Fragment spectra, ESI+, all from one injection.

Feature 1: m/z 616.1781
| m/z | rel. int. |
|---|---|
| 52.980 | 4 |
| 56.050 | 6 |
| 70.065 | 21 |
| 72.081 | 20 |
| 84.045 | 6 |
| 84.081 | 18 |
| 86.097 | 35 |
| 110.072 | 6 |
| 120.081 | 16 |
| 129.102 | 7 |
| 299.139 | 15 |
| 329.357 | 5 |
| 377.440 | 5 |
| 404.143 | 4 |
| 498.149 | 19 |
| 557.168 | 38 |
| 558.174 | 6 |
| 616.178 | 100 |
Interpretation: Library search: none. Candidate ion formulas, none certain: C28H30N3O13+, score 0.32. Fragments with one fitting formula: 129.102 C6H13N2O+, 120.081 C8H10N+, 110.072 C5H8N3+, 86.097 C5H12N+, 84.081 C5H10N+, 84.045 C4H6NO+, 72.081 C4H10N+, 70.065 C4H8N+, 56.050 C3H6N+. Possible markers: 120.081 (phenylalanine immonium), 110.072 (histidine immonium), 86.097 (leucine or isoleucine immonium). Eluted at 323 s.

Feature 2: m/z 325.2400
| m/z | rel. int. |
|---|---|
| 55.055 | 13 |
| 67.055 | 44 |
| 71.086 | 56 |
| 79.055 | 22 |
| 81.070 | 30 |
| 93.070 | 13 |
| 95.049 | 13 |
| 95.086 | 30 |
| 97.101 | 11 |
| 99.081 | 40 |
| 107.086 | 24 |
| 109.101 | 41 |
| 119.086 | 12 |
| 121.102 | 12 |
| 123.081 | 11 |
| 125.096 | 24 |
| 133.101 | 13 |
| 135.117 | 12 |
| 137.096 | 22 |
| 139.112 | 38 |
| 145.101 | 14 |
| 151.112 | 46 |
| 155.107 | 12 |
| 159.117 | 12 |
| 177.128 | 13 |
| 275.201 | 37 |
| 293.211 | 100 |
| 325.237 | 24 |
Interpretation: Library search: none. No formula scored well. Fragments with one fitting formula: 135.117 C10H15+, 133.101 C10H13+, 125.096 C8H13O+, 123.081 C8H11O+, 121.102 C9H13+, 119.086 C9H11+, 109.101 C8H13+, 107.086 C8H11+, 99.081 C6H11O+, 97.101 C7H13+, 95.086 C7H11+, 95.049 C6H7O+, 93.070 C7H9+, 81.070 C6H9+, 79.055 C6H7+, 71.086 C5H11+, 67.055 C5H7+, 55.055 C4H7+. Eluted at 326 s.

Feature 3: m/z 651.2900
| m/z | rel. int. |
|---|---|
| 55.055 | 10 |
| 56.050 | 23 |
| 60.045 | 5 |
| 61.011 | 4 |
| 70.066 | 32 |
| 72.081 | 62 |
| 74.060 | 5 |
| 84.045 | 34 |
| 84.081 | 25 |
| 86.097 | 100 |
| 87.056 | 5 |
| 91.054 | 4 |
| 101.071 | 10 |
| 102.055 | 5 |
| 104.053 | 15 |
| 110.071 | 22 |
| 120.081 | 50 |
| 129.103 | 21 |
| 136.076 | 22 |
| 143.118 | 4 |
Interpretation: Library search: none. No formula scored well. Fragments with one fitting formula: 136.076 C8H10NO+, 129.103 C6H13N2O+, 120.081 C8H10N+, 110.071 C5H8N3+, 102.055 C4H8NO2+, 101.071 C4H9N2O+, 86.097 C5H12N+, 84.081 C5H10N+, 84.045 C4H6NO+, 74.060 C3H8NO+, 72.081 C4H10N+, 70.066 C4H8N+, 60.045 C2H6NO+, 56.050 C3H6N+, 55.055 C4H7+. Possible markers: 136.076 (tyrosine immonium), 120.081 (phenylalanine immonium), 110.071 (histidine immonium). Eluted at 327 s.

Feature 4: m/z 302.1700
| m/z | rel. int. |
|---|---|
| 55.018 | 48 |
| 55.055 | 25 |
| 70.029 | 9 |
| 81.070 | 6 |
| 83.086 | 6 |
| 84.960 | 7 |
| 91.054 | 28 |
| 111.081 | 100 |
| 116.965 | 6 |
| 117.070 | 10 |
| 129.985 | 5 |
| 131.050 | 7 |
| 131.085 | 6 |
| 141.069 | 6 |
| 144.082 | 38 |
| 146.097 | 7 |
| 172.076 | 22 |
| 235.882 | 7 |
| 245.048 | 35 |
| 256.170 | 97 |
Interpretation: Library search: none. No formula scored well. Fragments with one fitting formula: 146.097 C10H12N+, 144.082 C10H10N+, 131.085 C10H11+, 117.070 C9H9+, 111.081 C7H11O+, 91.054 C7H7+, 83.086 C6H11+, 81.070 C6H9+, 70.029 C3H4NO+, 55.055 C4H7+, 55.018 C3H3O+. Possible markers: 91.054 (benzyl or tropylium). Eluted at 329 s.

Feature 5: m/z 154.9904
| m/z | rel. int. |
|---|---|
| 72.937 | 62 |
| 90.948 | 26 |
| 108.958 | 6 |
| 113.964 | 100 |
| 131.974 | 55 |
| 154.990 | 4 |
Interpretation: Likely inorganic or metal-containing ion. Eluted at 329 s.

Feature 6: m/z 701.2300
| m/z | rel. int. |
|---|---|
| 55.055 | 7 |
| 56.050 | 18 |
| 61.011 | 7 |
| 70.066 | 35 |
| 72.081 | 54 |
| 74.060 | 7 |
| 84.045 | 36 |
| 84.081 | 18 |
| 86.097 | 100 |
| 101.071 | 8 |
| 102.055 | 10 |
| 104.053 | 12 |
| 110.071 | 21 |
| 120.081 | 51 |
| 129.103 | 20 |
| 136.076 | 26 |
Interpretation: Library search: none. Candidate ion formulas, none certain: C32H37N4O14+, score 0.09. Fragments with one fitting formula: 136.076 C8H10NO+, 129.103 C6H13N2O+, 120.081 C8H10N+, 110.071 C5H8N3+, 102.055 C4H8NO2+, 101.071 C4H9N2O+, 86.097 C5H12N+, 84.081 C5H10N+, 84.045 C4H6NO+, 74.060 C3H8NO+, 72.081 C4H10N+, 70.066 C4H8N+, 56.050 C3H6N+, 55.055 C4H7+. Possible markers: 136.076 (tyrosine immonium), 120.081 (phenylalanine immonium), 110.071 (histidine immonium). Eluted at 330 s.

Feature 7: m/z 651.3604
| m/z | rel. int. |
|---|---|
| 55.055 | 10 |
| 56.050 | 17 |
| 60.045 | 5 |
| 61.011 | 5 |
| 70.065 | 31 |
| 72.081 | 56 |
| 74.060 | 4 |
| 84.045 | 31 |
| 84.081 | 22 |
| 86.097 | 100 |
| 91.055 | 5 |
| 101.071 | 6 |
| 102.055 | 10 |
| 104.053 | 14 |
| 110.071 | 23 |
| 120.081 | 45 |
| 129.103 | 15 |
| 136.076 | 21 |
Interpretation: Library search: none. Candidate ion formulas, none certain: C32H51N4O10+, score 0.15. Fragments with one fitting formula: 136.076 C8H10NO+, 129.103 C6H13N2O+, 120.081 C8H10N+, 110.071 C5H8N3+, 102.055 C4H8NO2+, 101.071 C4H9N2O+, 86.097 C5H12N+, 84.081 C5H10N+, 84.045 C4H6NO+, 72.081 C4H10N+, 70.065 C4H8N+, 56.050 C3H6N+, 55.055 C4H7+. Possible markers: 136.076 (tyrosine immonium), 120.081 (phenylalanine immonium), 110.071 (histidine immonium). Eluted at 330 s.

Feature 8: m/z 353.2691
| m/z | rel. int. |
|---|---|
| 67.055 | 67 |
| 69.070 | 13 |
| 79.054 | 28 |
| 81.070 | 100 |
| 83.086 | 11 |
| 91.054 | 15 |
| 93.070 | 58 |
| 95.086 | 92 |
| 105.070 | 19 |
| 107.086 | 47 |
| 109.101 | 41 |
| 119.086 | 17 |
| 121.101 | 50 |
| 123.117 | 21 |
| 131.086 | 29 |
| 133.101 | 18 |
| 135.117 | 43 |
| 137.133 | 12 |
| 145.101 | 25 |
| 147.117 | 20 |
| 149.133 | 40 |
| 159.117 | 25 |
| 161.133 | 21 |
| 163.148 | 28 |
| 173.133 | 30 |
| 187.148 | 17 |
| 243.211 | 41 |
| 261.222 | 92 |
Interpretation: A weak lead: MG 18:3, C21H36O4, [M+H]+. Eluted at 331 s.
Assigned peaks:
- 261.222 C18H29O+
- 243.211 C18H27+
- 187.148 C14H19+
- 173.133 C13H17+
- 163.148 C12H19+
- 161.133 C12H17+
- 159.117 C12H15+
- 149.133 C11H17+
- 147.117 C11H15+
- 145.101 C11H13+
- 137.133 C10H17+
- 135.117 C10H15+
- 133.101 C10H13+
- 131.086 C10H11+
- 123.117 C9H15+
- 121.101 C9H13+
- 119.086 C9H11+
- 109.101 C8H13+
- 107.086 C8H11+
- 105.070 C8H9+
- 95.086 C7H11+
- 93.070 C7H9+
- 91.054 C7H7+
- 83.086 C6H11+
- 81.070 C6H9+
- 79.054 C6H7+
- 69.070 C5H9+
- 67.055 C5H7+

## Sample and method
Sample origin: Mus musculus
Instrument: Q Exactive
Preparation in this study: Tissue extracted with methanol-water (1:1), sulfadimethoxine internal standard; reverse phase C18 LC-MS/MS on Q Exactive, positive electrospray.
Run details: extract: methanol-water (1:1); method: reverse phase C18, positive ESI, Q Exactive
Data set: ABX 3D Mouse Plates 1-16
